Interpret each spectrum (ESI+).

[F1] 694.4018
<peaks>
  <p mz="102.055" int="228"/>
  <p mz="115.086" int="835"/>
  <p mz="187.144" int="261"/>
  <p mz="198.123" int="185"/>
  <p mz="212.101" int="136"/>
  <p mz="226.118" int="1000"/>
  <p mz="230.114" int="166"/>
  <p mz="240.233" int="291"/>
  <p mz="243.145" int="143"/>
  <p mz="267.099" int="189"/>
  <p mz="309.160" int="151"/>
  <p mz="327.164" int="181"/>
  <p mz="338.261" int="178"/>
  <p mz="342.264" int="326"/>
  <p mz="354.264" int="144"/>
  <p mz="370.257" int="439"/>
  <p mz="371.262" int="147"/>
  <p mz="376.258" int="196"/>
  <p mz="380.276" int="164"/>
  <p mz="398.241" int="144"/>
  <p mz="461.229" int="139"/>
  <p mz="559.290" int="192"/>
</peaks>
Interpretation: Low-mass fragments fit 115.086 C5H11N2O+, 102.055 C4H8NO2+. Formula: undetermined. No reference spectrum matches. tR 5.2 min.

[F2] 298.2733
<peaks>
  <p mz="95.071" int="170"/>
  <p mz="95.087" int="1000"/>
  <p mz="107.086" int="561" ion="C8H11+"/>
  <p mz="109.101" int="455" ion="C8H13+"/>
  <p mz="111.082" int="166" ion="C7H11O+"/>
  <p mz="119.085" int="459" ion="C9H11+"/>
  <p mz="121.101" int="282" ion="C9H13+"/>
  <p mz="123.079" int="195"/>
  <p mz="123.119" int="237"/>
  <p mz="133.102" int="308" ion="C10H13+"/>
  <p mz="135.116" int="120" ion="C10H15+"/>
  <p mz="137.096" int="271" ion="C9H13O+"/>
  <p mz="141.127" int="142" ion="C9H17O+"/>
  <p mz="147.117" int="364" ion="C11H15+"/>
  <p mz="149.131" int="237"/>
  <p mz="156.147" int="182"/>
  <p mz="159.117" int="154" ion="C12H15+"/>
  <p mz="163.145" int="143"/>
  <p mz="179.149" int="120"/>
  <p mz="189.161" int="172"/>
  <p mz="245.227" int="146" ion="C18H29+ (loss of 2 H2O + NH3)"/>
  <p mz="263.239" int="247" ion="C18H31O+ (loss of H2O + NH3)"/>
</peaks>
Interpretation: The ion is C18H36NO2+. tR 5.2 min.

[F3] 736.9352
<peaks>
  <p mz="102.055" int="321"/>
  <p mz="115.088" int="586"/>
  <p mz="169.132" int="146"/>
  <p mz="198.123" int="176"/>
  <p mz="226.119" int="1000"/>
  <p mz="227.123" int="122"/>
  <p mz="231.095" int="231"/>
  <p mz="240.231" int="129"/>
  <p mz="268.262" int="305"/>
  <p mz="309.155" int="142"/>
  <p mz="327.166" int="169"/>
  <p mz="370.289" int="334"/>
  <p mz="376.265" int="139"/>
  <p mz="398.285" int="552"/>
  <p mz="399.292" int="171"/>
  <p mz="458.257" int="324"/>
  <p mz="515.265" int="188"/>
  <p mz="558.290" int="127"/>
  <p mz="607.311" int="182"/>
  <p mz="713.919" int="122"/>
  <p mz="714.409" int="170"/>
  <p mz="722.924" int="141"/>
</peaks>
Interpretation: Low-mass fragments fit 115.088 C5H11N2O+, 102.055 C4H8NO2+. Formula: undetermined. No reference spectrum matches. tR 5.3 min.

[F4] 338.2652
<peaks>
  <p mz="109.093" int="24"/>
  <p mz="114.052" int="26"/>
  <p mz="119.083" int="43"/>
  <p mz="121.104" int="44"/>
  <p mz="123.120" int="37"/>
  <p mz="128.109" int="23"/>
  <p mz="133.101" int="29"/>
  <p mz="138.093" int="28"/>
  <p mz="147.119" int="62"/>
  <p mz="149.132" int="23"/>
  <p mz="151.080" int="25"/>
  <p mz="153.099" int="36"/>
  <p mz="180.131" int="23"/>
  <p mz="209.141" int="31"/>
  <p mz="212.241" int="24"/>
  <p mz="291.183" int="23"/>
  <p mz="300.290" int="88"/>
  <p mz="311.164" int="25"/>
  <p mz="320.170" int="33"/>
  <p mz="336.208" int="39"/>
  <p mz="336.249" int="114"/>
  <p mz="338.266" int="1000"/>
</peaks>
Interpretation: Low-mass fragments fit 138.093 C8H12NO+, 128.109 C7H14NO+. Formula: undetermined. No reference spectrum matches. tR 5.3 min.

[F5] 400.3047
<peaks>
  <p mz="102.058" int="900"/>
  <p mz="103.059" int="55"/>
  <p mz="104.067" int="49"/>
  <p mz="109.101" int="95" ion="C8H13+"/>
  <p mz="120.067" int="1000" ion="C4H10NO3+"/>
  <p mz="121.101" int="135" ion="C9H13+"/>
  <p mz="123.118" int="94" ion="C9H15+"/>
  <p mz="137.132" int="62" ion="C10H17+"/>
  <p mz="153.125" int="58"/>
  <p mz="156.083" int="50"/>
  <p mz="179.180" int="112" ion="C13H23+"/>
  <p mz="235.243" int="116" ion="C17H31+"/>
  <p mz="236.244" int="49"/>
  <p mz="237.221" int="53" ion="C16H29O+"/>
  <p mz="263.228" int="51"/>
  <p mz="318.241" int="129"/>
  <p mz="336.290" int="113" ion="C21H38NO2+ (loss of CH2O2 + H2O)"/>
  <p mz="364.242" int="92"/>
  <p mz="373.954" int="56"/>
  <p mz="382.293" int="241" ion="C22H40NO4+ (loss of H2O)"/>
  <p mz="398.215" int="61"/>
  <p mz="398.248" int="108"/>
</peaks>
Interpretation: Likely formula C22H41NO5 ([M+H]+, ion C22H42NO5+). Likely class: Carboxylic acids and derivatives. tR 5.3 min.

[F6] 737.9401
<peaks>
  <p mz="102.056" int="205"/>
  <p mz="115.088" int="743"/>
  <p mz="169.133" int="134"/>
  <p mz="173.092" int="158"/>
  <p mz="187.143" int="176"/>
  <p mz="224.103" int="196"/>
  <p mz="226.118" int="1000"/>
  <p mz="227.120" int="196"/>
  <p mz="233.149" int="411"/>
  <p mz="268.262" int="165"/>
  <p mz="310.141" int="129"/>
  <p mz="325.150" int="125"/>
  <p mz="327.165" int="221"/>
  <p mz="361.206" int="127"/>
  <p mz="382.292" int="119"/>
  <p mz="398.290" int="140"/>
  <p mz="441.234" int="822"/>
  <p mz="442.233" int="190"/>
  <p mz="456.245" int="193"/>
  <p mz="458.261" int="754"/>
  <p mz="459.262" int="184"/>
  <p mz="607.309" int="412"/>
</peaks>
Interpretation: Low-mass fragments fit 115.088 C5H11N2O+, 102.056 C4H8NO2+. Formula: undetermined. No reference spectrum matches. tR 5.4 min.

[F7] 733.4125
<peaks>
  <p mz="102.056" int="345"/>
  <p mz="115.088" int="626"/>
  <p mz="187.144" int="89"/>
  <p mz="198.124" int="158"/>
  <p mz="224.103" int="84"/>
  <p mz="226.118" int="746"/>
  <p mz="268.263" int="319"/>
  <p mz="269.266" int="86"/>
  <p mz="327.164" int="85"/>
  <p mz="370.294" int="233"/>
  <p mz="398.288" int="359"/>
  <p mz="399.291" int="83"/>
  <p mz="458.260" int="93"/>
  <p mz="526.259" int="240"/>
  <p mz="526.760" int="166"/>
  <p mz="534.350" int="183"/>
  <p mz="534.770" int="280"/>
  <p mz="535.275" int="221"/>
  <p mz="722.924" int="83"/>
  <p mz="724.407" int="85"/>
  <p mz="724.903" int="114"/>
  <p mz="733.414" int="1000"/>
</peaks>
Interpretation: Low-mass fragments fit 115.088 C5H11N2O+, 102.056 C4H8NO2+. Formula: undetermined. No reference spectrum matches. tR 5.6 min.

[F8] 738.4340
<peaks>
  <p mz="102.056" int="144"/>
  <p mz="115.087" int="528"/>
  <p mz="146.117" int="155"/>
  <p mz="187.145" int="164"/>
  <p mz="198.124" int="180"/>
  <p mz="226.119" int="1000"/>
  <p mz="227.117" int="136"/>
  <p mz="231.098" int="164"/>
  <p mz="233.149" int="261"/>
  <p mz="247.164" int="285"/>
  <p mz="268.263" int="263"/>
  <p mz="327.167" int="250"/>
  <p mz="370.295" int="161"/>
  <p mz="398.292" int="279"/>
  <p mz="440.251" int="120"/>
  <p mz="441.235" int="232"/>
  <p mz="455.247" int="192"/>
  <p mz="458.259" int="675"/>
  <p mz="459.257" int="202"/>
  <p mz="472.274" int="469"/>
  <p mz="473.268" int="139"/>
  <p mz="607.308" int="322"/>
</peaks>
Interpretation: Low-mass fragments fit 115.087 C5H11N2O+, 102.056 C4H8NO2+. Formula: undetermined. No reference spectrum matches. tR 5.6 min.

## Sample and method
Species: Bacillus subtilis
Instrument: maXis
Material: fengycin
Run type: standard
Strain: EA-CB0015
Study: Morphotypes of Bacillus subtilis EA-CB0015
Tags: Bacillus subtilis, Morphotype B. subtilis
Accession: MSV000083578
